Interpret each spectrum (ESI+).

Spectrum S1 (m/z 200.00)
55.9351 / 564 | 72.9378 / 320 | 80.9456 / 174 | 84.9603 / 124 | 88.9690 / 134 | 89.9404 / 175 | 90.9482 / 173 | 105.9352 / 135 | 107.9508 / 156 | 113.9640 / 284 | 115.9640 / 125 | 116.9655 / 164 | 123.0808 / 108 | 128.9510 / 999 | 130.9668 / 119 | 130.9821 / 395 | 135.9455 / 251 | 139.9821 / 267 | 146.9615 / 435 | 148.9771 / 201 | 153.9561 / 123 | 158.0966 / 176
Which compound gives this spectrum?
Reads as inorganic or metal-containing ion. Estimated probability 0.80. Elutes at 6.1 min.

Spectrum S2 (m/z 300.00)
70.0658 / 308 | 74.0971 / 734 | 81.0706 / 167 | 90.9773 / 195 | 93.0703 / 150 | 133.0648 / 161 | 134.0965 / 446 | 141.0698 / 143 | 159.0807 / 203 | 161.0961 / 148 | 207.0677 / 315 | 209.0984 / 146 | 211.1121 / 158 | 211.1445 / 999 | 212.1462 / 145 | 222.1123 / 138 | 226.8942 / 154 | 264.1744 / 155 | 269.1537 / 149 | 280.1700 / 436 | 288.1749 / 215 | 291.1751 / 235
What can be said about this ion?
Fragments with one fitting formula: 93.0703 C7H9+, 81.0706 C6H9+, 74.0971 C4H12N+. Elutes at 6.1 min.

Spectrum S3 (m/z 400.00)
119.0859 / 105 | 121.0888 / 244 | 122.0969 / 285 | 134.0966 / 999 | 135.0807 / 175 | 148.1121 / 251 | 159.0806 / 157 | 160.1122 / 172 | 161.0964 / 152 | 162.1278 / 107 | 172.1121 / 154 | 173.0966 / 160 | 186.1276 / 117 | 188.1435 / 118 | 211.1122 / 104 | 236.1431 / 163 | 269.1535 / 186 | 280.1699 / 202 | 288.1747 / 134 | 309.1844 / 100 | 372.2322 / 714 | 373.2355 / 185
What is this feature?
Fragments with one fitting formula: 172.1121 C12H14N+, 162.1278 C11H16N+, 160.1122 C11H14N+, 148.1121 C10H14N+, 135.0807 C9H11O+, 134.0966 C9H12N+, 122.0969 C8H12N+, 119.0859 C9H11+. Elutes at 6.1 min.

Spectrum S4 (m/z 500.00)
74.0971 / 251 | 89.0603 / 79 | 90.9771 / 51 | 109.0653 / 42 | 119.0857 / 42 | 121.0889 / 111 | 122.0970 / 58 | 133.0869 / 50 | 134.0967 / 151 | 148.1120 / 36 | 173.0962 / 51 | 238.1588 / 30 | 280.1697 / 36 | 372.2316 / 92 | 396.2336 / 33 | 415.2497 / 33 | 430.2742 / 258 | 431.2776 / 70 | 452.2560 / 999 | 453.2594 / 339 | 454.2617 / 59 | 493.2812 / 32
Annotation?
Fragments with one fitting formula: 134.0967 C9H12N+, 122.0970 C8H12N+, 89.0603 C4H9O2+, 74.0971 C4H12N+. Elutes at 6.1 min.

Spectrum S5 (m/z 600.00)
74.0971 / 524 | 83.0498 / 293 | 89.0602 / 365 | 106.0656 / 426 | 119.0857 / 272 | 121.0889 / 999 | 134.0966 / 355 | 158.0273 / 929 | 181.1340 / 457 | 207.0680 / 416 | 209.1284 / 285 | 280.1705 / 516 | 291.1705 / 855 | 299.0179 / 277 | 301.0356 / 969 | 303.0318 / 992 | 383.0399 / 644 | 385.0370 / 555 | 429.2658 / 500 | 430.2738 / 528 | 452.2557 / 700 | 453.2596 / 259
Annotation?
Fragments with one fitting formula: 134.0966 C9H12N+, 119.0857 C9H11+, 106.0656 C7H8N+, 89.0602 C4H9O2+, 83.0498 C5H7O+, 74.0971 C4H12N+. Often a marker: 89.0602 (polyethylene glycol unit); isomers are possible. Elutes at 6.1 min.

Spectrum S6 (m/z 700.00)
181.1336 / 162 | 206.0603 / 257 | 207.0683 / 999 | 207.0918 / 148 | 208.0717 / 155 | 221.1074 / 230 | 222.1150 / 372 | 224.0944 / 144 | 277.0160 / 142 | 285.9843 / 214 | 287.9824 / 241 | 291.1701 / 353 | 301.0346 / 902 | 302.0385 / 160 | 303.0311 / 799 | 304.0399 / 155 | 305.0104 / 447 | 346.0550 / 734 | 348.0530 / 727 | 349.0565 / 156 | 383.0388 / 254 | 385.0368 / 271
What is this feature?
No confident match or formula. Elutes at 6.1 min.

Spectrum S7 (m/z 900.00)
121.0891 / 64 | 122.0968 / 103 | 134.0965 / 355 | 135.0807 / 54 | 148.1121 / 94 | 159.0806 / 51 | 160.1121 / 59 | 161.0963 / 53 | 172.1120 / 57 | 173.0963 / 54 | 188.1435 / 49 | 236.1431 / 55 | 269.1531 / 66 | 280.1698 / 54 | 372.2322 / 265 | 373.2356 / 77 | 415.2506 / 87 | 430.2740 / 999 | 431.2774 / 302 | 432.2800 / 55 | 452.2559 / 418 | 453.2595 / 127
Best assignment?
Fragments with one fitting formula: 172.1120 C12H14N+, 160.1121 C11H14N+, 148.1121 C10H14N+, 135.0807 C9H11O+, 134.0965 C9H12N+, 122.0968 C8H12N+. Elutes at 6.1 min.

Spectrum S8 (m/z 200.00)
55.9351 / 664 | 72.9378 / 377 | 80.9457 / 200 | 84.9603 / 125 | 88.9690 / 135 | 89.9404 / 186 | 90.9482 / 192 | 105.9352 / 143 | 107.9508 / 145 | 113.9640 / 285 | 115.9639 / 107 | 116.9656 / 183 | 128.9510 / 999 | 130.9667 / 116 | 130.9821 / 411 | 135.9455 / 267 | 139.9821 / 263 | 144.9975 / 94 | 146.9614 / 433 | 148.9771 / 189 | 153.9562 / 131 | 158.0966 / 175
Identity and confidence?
Reads as inorganic or metal-containing ion. Estimated probability 0.80. Elutes at 6.2 min.

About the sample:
MS platform: Q Exactive HF
Preparation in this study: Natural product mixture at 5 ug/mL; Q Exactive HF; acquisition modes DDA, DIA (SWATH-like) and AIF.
Study design: A mixture of natural product standards was analysed with three acquisition modes: data-dependent MS/MS, data-independent (SWATH) and all-ion fragmentation. The design compares acquisition methods with triplicate injections.
Dose: 5 ug/mL
Method: data-independent acquisition (DIA/SWATH), Q Exactive HF
Run type: standard
Material: mixture of natural product standards
Project: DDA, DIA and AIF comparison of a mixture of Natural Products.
